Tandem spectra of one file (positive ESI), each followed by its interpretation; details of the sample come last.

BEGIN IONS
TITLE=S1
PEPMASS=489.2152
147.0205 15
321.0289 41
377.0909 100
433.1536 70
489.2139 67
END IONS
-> Neutral losses: C4H8 to 433.1536. Ranked ion formulas (unconfirmed): C28H35NaO4P+, score 0.09. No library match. Elutes at 2.2 min.

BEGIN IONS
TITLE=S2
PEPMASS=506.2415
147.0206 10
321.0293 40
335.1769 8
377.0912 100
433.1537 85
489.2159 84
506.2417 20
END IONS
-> Likely formula C23H38O7P2 ([M+NH4]+, ion C23H42NO7P2+). Elutes at 2.2 min.
Possible structures for C23H38O7P2 [M+NH4]+ (probability): CC(C)(C)c1cc(C(C)(C)C)c(OP2OCC3(CO2)COP(=O)(O)OC3)c(C(C)(C)C)c1 (in silico): 0.18; something else: 0.82
Peaks: 147.0206 C5H8O3P+; 321.0293 C11H15O7P2+; 377.0912 C15H23O7P2+; 433.1537 C19H31O7P2+ (C4H11N lost); 489.2159 C23H39O7P2+ (NH3 lost); 506.2417 precursor

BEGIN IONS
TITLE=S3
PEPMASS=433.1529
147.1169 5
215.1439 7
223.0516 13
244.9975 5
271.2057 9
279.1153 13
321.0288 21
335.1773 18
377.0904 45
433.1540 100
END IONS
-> Neutral losses: H3PO4 to 335.1773. Small ions: 147.1169 C11H15+. No confident formula. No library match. Elutes at 2.2 min.

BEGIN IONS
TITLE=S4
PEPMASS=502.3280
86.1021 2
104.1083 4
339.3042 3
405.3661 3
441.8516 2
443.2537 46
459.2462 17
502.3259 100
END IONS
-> Probably LPC O-16:1, C24H50NO6P, as [M+Na]+. Elutes at 2.0 min.
Peaks: 104.1083 C5H14NO+; 443.2537 C21H41NaO6P+ (C3H9N lost); 502.3259 precursor

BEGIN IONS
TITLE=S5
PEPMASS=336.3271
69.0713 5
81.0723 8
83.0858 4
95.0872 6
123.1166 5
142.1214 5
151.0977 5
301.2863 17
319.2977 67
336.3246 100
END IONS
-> Composition C22H42NO+; not identified further. A better scan would help confirm this. Elutes at 2.0 min.

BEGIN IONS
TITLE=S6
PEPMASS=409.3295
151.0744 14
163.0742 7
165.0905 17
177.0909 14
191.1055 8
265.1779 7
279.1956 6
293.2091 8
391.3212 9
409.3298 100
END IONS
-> Best ion formula, uncertain: C25H45O4+. A better scan would help confirm this. Elutes at 2.1 min.

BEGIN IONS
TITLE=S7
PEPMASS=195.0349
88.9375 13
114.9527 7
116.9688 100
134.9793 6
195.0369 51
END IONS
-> Likely inorganic or metal-containing ion. Elutes at 2.1 min.

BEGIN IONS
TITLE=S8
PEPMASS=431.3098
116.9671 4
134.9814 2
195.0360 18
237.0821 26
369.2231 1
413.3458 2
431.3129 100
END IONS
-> Best ion formula, uncertain: C25H44NaO4+. Another ion of the same compound would help confirm this. Elutes at 2.1 min.

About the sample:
Source: Homo sapiens
Method: positive mode QTOF
Material: fasted plasma
Clinical group: healthy control
Title: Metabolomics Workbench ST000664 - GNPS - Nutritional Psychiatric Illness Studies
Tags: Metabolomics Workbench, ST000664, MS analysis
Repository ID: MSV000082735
